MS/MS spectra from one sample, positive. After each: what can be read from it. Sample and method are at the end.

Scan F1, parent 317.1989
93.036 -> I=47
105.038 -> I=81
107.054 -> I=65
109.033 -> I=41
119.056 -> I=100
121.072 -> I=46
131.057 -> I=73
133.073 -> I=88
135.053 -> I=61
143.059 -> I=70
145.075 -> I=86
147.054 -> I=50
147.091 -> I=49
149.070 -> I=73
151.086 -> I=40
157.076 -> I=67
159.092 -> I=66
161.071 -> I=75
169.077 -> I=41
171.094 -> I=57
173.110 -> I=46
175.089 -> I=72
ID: Fragments with one fitting formula: 151.086 C8H11N2O+. Formula: undetermined. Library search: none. Elutes at 4.4 min.

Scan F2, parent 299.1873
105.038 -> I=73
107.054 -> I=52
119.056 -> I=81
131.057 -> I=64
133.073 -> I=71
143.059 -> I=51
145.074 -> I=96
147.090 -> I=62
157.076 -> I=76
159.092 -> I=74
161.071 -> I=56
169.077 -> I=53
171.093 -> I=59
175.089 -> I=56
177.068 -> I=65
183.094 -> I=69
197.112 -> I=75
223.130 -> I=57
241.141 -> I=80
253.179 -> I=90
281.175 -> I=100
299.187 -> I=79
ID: Precursor loses H2O to 281.175. Formula: undetermined. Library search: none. Elutes at 4.5 min.

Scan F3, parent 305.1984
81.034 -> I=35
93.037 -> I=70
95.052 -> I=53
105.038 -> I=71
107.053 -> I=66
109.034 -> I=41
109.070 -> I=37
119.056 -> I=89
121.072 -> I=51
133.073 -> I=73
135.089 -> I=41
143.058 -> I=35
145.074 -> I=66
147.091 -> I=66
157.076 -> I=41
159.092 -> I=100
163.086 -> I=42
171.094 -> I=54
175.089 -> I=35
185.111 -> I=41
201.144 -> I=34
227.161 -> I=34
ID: Formula: undetermined. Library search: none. Elutes at 4.4 min.

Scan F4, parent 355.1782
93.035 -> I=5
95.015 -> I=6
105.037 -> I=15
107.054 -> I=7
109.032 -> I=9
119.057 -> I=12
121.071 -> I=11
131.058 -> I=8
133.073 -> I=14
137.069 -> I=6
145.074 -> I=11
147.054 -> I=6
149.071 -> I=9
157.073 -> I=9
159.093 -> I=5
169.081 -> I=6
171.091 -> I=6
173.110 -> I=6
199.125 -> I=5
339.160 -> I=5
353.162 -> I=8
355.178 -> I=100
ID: Formula: undetermined. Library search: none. Elutes at 4.4 min.

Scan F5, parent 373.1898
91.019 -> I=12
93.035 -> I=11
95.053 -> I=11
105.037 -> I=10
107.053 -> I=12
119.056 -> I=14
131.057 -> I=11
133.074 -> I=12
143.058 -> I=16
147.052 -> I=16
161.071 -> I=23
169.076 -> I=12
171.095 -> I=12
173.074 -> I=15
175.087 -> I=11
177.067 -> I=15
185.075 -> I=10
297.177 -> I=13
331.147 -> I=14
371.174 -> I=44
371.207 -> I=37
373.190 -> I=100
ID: Formula: undetermined. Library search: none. Elutes at 4.7 min.

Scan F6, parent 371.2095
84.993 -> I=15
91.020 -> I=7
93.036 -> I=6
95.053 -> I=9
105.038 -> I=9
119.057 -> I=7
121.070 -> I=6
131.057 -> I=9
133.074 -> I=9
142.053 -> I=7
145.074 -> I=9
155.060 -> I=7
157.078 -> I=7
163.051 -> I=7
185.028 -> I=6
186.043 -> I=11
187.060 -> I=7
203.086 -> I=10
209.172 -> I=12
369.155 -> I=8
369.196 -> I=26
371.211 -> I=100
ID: Formula: undetermined. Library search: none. Elutes at 4.5 min.

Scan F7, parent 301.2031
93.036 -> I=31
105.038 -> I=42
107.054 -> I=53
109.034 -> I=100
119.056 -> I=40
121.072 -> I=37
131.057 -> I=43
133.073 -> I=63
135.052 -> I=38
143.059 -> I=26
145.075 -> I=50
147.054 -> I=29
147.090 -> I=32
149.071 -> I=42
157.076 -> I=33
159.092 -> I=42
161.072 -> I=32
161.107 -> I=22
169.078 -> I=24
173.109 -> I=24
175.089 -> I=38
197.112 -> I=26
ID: Fragments with one fitting formula: 161.107 C10H13N2+. Formula: undetermined. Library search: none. Elutes at 4.6 min.

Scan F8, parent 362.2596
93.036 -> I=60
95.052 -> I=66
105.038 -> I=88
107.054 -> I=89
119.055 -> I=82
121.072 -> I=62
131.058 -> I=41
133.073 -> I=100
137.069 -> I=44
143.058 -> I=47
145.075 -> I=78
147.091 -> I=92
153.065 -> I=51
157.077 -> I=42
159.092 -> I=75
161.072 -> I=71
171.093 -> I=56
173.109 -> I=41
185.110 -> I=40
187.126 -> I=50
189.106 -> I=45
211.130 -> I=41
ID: Formula: undetermined. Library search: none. Elutes at 4.1 min.

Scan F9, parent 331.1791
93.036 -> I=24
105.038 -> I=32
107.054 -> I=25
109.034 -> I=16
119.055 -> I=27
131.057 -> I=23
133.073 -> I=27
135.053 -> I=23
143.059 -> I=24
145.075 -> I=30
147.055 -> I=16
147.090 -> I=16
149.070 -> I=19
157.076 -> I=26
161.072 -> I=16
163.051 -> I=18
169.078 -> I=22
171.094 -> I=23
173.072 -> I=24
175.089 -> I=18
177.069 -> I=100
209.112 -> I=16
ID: Formula: undetermined. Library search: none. Elutes at 3.9 min.

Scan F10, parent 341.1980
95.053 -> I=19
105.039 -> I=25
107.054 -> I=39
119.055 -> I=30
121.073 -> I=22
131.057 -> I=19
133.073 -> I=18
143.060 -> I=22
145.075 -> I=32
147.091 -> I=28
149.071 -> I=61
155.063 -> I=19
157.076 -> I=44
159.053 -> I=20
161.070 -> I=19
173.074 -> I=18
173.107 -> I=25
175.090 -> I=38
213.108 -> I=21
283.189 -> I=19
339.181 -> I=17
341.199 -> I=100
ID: Fragments with one fitting formula: 173.107 C11H13N2+. Formula: undetermined. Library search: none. Elutes at 4.1 min.

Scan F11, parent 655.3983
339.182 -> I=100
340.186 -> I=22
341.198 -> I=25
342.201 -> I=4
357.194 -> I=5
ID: Ion formula C40H56NaO6+; adduct and structure open. Elutes at 4.6 min.

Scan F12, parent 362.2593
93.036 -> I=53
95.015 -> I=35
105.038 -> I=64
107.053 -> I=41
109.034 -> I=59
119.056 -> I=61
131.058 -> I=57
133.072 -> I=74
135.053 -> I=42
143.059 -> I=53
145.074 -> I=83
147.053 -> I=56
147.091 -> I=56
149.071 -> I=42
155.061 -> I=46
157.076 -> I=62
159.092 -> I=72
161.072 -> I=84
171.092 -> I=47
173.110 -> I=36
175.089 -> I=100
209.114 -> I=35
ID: Fragments with one fitting formula: 155.061 C10H7N2+. Formula: undetermined. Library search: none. Elutes at 4.7 min.

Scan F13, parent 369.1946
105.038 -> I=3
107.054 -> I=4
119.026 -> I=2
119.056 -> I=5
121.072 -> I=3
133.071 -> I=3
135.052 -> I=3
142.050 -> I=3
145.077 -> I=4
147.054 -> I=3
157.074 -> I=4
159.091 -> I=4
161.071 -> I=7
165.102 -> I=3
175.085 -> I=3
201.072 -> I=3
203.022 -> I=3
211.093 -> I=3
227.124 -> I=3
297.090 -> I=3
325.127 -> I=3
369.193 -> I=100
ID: Fragments with one fitting formula: 165.102 C9H13N2O+, 142.050 C6H8NO3+. Formula: undetermined. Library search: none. Elutes at 4.8 min.

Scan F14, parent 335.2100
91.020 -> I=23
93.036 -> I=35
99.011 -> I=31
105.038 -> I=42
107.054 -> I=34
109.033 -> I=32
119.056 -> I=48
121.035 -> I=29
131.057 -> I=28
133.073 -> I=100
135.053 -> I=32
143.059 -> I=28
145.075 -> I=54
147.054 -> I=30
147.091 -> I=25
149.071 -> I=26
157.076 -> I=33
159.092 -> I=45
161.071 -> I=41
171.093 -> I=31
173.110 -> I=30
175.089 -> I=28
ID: Formula: undetermined. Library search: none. Elutes at 4.3 min.

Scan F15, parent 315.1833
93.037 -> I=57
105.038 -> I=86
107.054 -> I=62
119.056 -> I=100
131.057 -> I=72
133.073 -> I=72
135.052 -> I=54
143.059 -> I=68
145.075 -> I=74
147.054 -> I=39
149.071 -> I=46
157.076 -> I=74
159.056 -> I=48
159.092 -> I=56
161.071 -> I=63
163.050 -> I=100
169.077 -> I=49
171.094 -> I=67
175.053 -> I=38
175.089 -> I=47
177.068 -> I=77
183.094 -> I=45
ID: Formula: undetermined. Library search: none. Elutes at 4.0 min.

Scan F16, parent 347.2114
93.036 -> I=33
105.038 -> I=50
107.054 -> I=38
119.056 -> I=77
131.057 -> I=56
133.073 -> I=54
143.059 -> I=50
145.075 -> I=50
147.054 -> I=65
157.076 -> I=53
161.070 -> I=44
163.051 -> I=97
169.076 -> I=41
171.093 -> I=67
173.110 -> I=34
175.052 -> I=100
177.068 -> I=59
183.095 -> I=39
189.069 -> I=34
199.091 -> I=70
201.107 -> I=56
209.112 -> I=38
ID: Fragments with one fitting formula: 169.076 C11H9N2+. Formula: undetermined. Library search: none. Elutes at 4.9 min.

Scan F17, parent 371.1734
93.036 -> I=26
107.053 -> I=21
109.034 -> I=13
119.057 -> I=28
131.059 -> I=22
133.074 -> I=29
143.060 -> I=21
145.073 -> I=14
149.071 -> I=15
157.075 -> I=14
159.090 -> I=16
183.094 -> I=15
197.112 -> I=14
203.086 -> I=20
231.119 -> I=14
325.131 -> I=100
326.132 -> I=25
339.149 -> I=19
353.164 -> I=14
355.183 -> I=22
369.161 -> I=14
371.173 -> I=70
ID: Precursor loses C2H6O to 325.131. Formula: undetermined. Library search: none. Elutes at 4.0 min.

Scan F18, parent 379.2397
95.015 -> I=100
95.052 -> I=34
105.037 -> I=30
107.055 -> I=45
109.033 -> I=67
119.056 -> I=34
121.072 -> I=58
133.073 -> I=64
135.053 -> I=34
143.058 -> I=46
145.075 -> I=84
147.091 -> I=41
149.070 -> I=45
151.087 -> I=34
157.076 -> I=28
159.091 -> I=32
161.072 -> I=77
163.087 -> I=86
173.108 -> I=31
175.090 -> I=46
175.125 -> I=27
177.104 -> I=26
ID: Fragments with one fitting formula: 151.087 C8H11N2O+. Formula: undetermined. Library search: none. Elutes at 4.9 min.

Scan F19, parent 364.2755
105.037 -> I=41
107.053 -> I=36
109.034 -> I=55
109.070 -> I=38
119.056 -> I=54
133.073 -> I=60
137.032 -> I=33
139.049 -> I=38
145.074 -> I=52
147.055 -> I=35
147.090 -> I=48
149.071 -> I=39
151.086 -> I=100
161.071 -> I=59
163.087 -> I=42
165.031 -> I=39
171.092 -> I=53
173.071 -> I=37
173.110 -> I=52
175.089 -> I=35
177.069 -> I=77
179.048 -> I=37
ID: Formula: undetermined. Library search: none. Elutes at 4.2 min.

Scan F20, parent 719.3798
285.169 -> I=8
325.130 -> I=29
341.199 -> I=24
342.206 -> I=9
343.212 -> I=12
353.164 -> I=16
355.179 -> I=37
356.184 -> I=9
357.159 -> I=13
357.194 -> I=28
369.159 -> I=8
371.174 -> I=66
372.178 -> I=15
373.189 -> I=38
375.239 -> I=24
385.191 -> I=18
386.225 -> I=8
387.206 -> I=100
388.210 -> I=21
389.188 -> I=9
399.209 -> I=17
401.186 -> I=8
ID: Ranked ion formulas (unconfirmed): C34H59N2O12S+ (score 0.22, explains 100%). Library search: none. Elutes at 3.9 min.

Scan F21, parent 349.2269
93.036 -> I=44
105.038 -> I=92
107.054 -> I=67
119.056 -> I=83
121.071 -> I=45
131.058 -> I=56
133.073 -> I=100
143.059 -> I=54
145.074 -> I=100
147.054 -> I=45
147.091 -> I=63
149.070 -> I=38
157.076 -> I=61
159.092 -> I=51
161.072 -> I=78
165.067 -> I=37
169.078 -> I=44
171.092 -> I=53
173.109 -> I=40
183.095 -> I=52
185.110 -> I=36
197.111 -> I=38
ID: Formula: undetermined. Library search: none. Elutes at 4.2 min.

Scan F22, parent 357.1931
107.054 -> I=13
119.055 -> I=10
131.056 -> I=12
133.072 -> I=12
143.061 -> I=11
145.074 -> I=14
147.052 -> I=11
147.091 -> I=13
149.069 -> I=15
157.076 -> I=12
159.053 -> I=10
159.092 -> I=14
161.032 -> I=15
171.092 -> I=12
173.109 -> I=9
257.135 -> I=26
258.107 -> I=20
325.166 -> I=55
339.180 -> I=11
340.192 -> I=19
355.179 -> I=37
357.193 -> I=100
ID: Probably not a sample metabolite as such: iron adduct ion, FeC15H36NO3Na+. A better scan would help confirm this. Elutes at 4.3 min.

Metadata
Sample origin: Sarcophyton trocheliophorum
Instrument: maXis
Study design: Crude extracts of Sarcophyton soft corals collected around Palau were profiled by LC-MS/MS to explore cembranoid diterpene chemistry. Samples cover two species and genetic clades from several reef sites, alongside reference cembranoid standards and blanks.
Extract: dichloromethane-methanol (1:1)
Setting: KB Channel
Method: C18 reverse phase, ESI positive, maXis
Material: soft coral crude extract
Latitude and longitude as deposited: 7.31 N, 134.52 E
Project: Sarcophyton coral samples from Palau
